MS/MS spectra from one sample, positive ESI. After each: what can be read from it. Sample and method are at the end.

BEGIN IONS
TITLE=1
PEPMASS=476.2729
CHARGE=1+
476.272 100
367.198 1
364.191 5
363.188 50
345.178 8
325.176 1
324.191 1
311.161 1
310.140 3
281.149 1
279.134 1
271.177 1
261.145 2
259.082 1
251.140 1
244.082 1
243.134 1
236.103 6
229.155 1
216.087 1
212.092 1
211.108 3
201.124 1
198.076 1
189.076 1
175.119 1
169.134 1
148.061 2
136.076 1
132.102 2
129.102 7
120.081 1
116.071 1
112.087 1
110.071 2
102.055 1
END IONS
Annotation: Ranked ion formulas (unconfirmed): C23H39N3NaO6+ (score 0.12, explains 94%). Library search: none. RT = 142 s

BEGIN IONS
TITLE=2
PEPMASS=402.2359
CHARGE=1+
402.235 93 C17H32N5O6+ precursor
393.214 4
343.188 2
303.167 4 C12H23N4O5+ (C5H9NO lost)
290.155 5
289.206 5
289.151 100 C11H21N4O5+
288.203 49 C12H26N5O3+
271.177 7 C12H23N4O3+
271.141 12 C11H19N4O4+
270.134 9 C13H20NO5+
263.140 5 C14H19N2O3+
254.114 5 C11H16N3O4+
244.118 3
241.155 2
236.103 5
229.155 3
227.176 5 C12H23N2O2+
215.139 32 C10H19N2O3+
211.108 5 C10H15N2O3+
199.181 5 C11H23N2O+
189.124 6 C8H17N2O3+
185.165 2
183.077 5 C8H11N2O3+
175.119 22 C6H15N4O2+
169.134 3
140.082 4 C6H10N3O+
136.076 3
132.102 5 C6H14NO2+
129.102 9
126.091 3
120.081 6
116.071 4 C5H10NO2+
115.087 3
112.087 6 C5H10N3+
110.071 10 C5H8N3+
END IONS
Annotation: Tentative composition C17H32N5O6+. This scan alone may not settle the call. Confidence 0.74. RT = 141 s

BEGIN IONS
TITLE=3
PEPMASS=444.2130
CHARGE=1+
381.166 1
335.161 1
331.150 1
327.134 5 C18H19N2O4+
300.143 9
299.139 79 C17H19N2O3+
285.145 2
282.153 2
281.150 15 C14H21N2O4+
264.123 1
254.118 2
235.144 1
137.079 4
136.076 100
129.102 2
119.049 2
118.086 1
END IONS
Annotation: Tentatively Tyr-Tyr-Val, CC(C)C(NC(=O)C(Cc1ccc(O)cc1)NC(=O)C(N)Cc1ccc(O)cc1)C(=O)O or a related isomer (C23H29N3O6, [M+H]+). Confidence 0.57. RT = 138 s.
Chance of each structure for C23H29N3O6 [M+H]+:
  Tyr-Tyr-Val, CC(C)C(NC(=O)C(Cc1ccc(O)cc1)NC(=O)C(N)Cc1ccc(O)cc1)C(=O)O 0.57
  not listed 0.43

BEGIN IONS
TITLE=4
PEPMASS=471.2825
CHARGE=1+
471.283 72 C22H39N4O7+ precursor
454.231 5
427.303 15
359.157 36 C14H23N4O7+
358.254 11
358.198 5 C16H28N3O6+
357.250 100 C17H33N4O4+
326.180 5
325.213 4 C17H29N2O4+
325.176 59 C16H25N2O5+
324.193 5 C16H26N3O4+
288.203 7
261.145 14 C11H21N2O5+
260.197 8 C12H26N3O3+
245.113 10 C10H17N2O5+
243.134 5 C11H19N2O4+
229.155 27 C11H21N2O3+
225.124 12 C11H17N2O3+
213.096 5
212.092 97 C10H14NO4+
211.144 26 C11H19N2O2+
211.108 4 C10H15N2O3+
184.097 12 C9H14NO3+
183.149 26 C10H19N2O+
175.119 10 C6H15N4O2+
155.082 4 C7H11N2O2+
148.061 19 C5H10NO4+
147.113 40 C6H15N2O2+
136.076 5
130.086 10 C6H12NO2+
130.050 6 C5H8NO3+
129.102 32
120.081 6
116.071 5 C5H10NO2+
110.071 10 C5H8N3+
102.055 4 C4H8NO2+
END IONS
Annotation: C22H39N4O7+; most likely C22H38N4O7 as [M+H]+. No structure assigned. Confidence 0.79. RT = 142 s

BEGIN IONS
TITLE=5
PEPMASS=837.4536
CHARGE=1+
837.451 100 C42H61N8O10+ precursor
819.437 10
794.453 12
763.419 10 C41H57N5O9+•
762.413 20
744.402 16
585.309 13
584.305 77 C25H42N7O9+
566.296 36
548.282 20 C25H38N7O7+
538.299 17 C24H40N7O7+
527.283 47 C23H39N6O8+
509.273 46 C23H37N6O7+
491.262 38
412.220 10 C18H30N5O6+
329.182 29
313.151 13
279.134 13 C14H19N2O4+
272.161 20 C12H22N3O4+
254.150 11 C12H20N3O3+
251.151 11 C12H19N4O2+
245.113 10 C10H17N2O5+
238.119 11 C11H16N3O3+
201.123 33 C9H17N2O3+
197.129 12 C10H17N2O2+
187.108 9 C8H15N2O3+
173.129 35 C8H17N2O2+
171.077 32 C7H11N2O3+
169.134 14 C9H17N2O+
156.077 10 C6H10N3O2+
155.082 25 C7H11N2O2+
147.076 14 C5H11N2O3+
129.102 31
127.087 16 C6H11N2O+
112.087 10 C5H10N3+
110.072 12 C5H8N3+
END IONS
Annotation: Tentative composition C42H61N8O10+. This ion alone may not settle the call. Confidence 0.62. RT = 140 s

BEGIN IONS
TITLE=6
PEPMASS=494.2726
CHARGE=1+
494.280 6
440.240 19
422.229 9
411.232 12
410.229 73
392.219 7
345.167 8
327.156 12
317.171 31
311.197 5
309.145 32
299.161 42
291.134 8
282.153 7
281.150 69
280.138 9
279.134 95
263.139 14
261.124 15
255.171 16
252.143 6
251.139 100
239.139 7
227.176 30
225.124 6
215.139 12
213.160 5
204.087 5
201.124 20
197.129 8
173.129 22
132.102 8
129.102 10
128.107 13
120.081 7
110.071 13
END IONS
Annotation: Precursor loses 3 H2O to 440.240. Low-mass fragments fit 173.129 C8H17N2O2+, 132.102 C6H14NO2+, 128.107 C7H14NO+, 110.071 C5H8N3+. No formula scored well. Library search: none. RT = 141 s

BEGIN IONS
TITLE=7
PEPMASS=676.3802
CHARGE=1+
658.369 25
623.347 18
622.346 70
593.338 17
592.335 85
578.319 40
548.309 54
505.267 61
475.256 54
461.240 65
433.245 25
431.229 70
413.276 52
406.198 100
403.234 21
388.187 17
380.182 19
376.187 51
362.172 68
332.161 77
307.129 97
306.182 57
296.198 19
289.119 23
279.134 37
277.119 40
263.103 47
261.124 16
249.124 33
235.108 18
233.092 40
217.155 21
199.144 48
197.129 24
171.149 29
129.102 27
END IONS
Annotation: Precursor loses H2O to 658.369. Low-mass fragments fit 171.149 C9H19N2O+. Ranked ion formulas (unconfirmed): C35H54N3O10+ (score 0.37, explains 100%). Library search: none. RT = 142 s

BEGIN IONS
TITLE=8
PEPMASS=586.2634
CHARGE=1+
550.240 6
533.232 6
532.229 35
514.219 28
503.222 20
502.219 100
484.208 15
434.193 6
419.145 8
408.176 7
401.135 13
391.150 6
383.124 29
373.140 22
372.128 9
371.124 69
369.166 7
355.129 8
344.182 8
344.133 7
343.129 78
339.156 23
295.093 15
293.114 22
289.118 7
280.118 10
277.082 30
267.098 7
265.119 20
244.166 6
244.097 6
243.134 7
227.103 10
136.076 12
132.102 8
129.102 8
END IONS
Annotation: Low-mass fragments fit 132.102 C6H14NO2+. No formula scored well. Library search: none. RT = 141 s

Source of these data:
Species: Viridibacillus sp. OK051
Acquired on: Q Exactive
Study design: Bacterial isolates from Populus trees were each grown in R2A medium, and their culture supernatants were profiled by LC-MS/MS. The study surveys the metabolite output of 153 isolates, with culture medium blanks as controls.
Medium: R2A
Strain: Viridibacillus sp. OK051
Method: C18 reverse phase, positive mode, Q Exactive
Extract: methanol-water (1:1)
Material: culture supernatant
Title: Populus trees 153 microbial isolates
